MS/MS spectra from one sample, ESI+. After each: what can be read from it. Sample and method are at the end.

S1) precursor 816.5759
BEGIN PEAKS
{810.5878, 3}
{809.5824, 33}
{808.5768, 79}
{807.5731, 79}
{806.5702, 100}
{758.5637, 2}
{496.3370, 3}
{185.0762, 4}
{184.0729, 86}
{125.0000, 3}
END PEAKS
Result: Tentative composition C44H83NO10P+. The call may need more than this one scan. Some main peaks are unassigned, so the spectrum may be mixed. Eluted at 6.2 min.

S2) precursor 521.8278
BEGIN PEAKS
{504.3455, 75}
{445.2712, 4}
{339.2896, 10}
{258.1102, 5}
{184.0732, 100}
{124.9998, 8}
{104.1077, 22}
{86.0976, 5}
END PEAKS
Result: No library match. Formula: undetermined. Low-mass fragments fit 104.1077 C5H14NO+, 86.0976 C5H12N+. Often a marker: 104.1077 (choline); isomers are possible. Eluted at 1.8 min.

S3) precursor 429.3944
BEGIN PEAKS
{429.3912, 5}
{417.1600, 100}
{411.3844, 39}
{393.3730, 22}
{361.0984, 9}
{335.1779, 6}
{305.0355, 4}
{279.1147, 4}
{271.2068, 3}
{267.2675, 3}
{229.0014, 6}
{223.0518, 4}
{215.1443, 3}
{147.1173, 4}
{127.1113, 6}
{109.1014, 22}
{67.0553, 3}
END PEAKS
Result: Tentative composition C26H53O4+. Some main peaks are unassigned, so the spectrum may be mixed. Eluted at 4.6 min.

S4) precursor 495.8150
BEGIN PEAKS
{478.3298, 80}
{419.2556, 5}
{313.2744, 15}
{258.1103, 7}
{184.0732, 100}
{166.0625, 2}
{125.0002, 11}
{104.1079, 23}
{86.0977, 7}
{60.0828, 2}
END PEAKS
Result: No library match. Formula: undetermined. Low-mass fragments fit 104.1079 C5H14NO+, 86.0977 C5H12N+. Often a marker: 104.1079 (choline); isomers are possible. Eluted at 1.6 min.

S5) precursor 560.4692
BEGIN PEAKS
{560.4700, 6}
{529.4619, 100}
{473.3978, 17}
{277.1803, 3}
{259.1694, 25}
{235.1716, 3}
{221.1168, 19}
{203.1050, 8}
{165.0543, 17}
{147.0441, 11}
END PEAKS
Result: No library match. Tentative formulas, best first: C35H62NO4+, score 0.81. If C35H62NO4+: fragment formulas: 473.3978 C31H53O3+, 259.1694 C17H23O2+, 221.1168 C13H17O3+, 203.1050 C13H15O2+, 165.0543 C9H9O3+, 147.0441 C9H7O2+. Eluted at 8.4 min.

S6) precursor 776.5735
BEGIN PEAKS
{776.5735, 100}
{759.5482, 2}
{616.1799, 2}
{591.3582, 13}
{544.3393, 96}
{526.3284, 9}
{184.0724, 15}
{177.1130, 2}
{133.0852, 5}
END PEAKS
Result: Tentative composition C38H82NO14+. This scan alone may not settle the call. Eluted at 1.5 min.

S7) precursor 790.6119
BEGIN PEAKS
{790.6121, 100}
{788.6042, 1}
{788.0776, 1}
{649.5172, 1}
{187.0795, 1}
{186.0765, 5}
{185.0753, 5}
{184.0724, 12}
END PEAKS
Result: Tentative composition C45H86NNaO6P+. Another ion of the same compound would help confirm this. Eluted at 7.1 min.

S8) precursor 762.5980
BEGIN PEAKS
{762.6014, 100} C42H85NO8P+ (precursor)
{760.1725, 1}
{748.6220, 13}
{185.0760, 1}
{184.0732, 24} C5H15NO4P+
END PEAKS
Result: Likely formula C42H84NO8P ([M+H]+, ion C42H85NO8P+). Likely class: Glycerophospholipids. Eluted at 7.8 min.

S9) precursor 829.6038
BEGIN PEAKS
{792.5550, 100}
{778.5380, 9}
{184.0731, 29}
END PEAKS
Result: Tentative composition C45H86N2O9P+. Some main peaks are unassigned, so the spectrum may be mixed. Eluted at 5.8 min.

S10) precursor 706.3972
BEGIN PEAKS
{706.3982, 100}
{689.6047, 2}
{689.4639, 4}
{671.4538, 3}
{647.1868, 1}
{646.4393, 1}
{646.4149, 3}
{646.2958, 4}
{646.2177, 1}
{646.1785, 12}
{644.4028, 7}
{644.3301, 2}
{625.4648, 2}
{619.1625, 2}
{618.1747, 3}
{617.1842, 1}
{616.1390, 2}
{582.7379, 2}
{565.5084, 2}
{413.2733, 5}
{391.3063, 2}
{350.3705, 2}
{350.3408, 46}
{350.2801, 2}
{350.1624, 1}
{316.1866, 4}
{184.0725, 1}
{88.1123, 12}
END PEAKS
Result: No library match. Tentative formulas, best first: C41H56NO9+, score 0.10. Low-mass fragments fit 88.1123 C5H14N+. Eluted at 4.4 min.

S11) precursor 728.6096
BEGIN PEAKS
{728.5998, 13} C42H82NO8+ (precursor)
{718.5378, 44}
{710.5931, 32} C42H80NO7+ loss of H2O
{587.5325, 4}
{577.5190, 100} C37H69O4+ loss of C5H13NO4
{566.5506, 3}
{548.5397, 14} C36H70NO2+ loss of C6H12O6
{530.5295, 5} C36H68NO+ loss of C6H14O7
{264.2681, 14} C18H34N+
END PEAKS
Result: Tentative composition C42H82NO8+. Eluted at 6.9 min.

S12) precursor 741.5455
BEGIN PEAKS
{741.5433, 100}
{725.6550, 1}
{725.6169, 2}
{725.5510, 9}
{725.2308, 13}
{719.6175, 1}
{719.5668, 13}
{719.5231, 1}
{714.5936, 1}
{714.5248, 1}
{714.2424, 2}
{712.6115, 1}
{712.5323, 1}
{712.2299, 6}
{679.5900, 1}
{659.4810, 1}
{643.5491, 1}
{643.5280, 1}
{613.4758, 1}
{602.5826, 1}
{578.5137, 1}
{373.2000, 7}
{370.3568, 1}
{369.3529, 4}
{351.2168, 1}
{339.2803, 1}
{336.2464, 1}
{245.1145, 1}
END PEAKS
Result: Tentative composition C47H74NaO5+. Another ion of the same compound would help confirm this. Eluted at 8.2 min.

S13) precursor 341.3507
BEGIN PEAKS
{341.3522, 100} C21H45N2O+ (precursor)
{319.2973, 18}
{310.3111, 43} C20H40NO+ loss of CH5N
{293.1751, 3}
{277.0042, 3}
{250.9745, 2}
{247.0603, 1}
{218.0882, 3}
{166.0754, 1}
{156.1386, 9} C9H18NO+ loss of C12H27N
{152.0611, 4}
{132.0700, 4}
{130.1582, 47} C8H20N+
{74.0985, 2}
{57.0710, 4} C4H9+
END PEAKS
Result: Likely formula C21H44N2O ([M+H]+, ion C21H45N2O+). This scan alone may not settle the call. Eluted at 3.9 min.
Chance of each structure for C21H44N2O [M+H]+: 1,1-dibutyl-3-dodecylurea, CCCCCCCCCCCCNC(=O)N(CCCC)CCCC (0.29); something else (0.71)

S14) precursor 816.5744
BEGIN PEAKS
{816.5723, 100} C44H83NO10P+ (precursor)
{813.9489, 1}
{798.5591, 2} C44H81NO9P+ loss of H2O
{781.4907, 1}
{774.5595, 32} C42H81NO9P+ loss of C2H2O
{756.5558, 23} C42H79NO8P+ loss of C2H4O2
{185.0757, 1}
{184.0726, 17} C5H15NO4P+
END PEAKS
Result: A weak lead: PS 38:2, C44H82NO10P, [M+H]+. Eluted at 4.5 min.

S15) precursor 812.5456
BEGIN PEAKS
{812.5438, 100} C44H79NO10P+ (precursor)
{810.0167, 1}
{794.5319, 4} C44H77NO9P+ loss of H2O
{752.3082, 1}
{629.4698, 1}
{576.5007, 7} C36H66NO4+
{576.3994, 1}
{576.3304, 1} C28H51NO9P+
{559.4703, 12} C36H63O4+
{541.4616, 2} C36H61O3+
{531.2670, 1}
{523.4489, 1}
{279.2326, 4} C18H31O2+
{184.0725, 14} C5H15NO4P+
END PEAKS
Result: Tentative composition C44H79NO10P+. Eluted at 4.0 min.

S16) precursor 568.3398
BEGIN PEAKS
{568.3422, 100} C30H51NO7P+ (precursor)
{550.3321, 3} C30H49NO6P+ loss of H2O
{494.3258, 11}
{184.0736, 65} C5H15NO4P+
{124.9994, 2}
END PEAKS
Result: Likely the lipid LPC 22:6 (C30H50NO7P, [M+H]+). Eluted at 1.1 min.

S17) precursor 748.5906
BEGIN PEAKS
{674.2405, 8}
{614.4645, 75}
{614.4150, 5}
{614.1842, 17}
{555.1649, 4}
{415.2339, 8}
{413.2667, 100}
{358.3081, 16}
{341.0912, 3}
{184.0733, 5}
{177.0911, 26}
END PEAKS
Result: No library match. Tentative formulas, best first: C41H83NO8P+, score 0.19. Eluted at 3.9 min.

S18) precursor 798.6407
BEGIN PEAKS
{798.6292, 99} C46H89NO7P+ (precursor)
{780.6602, 2}
{764.5981, 100} C45H83NO6P+ loss of CH6O
{750.5596, 70}
{734.5623, 7}
{708.5133, 4}
{685.4300, 4}
{663.4566, 8}
{657.5848, 3}
{607.3928, 4}
{579.5374, 5} C37H71O4+
{551.3215, 2}
{495.2661, 4}
{391.2863, 7} C24H39O4+
{369.3466, 3}
{250.2542, 2}
{185.0752, 4}
{184.0726, 29} C5H15NO4P+
END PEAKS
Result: Tentative composition C46H89NO7P+. Eluted at 7.7 min.

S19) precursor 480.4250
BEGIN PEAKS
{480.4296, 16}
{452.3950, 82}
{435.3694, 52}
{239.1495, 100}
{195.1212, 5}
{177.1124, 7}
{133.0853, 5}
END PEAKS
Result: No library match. Formula: undetermined. Precursor loses C2H4 to 452.3950, C2H7N to 435.3694. Eluted at 2.6 min.

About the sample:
Preparation in this study: Plasma from 10-month-old offspring analysed by untargeted QTOF LC-MS; pooled plasma, experiment pool and lipid standard runs included.
Run type: pooled QC
Data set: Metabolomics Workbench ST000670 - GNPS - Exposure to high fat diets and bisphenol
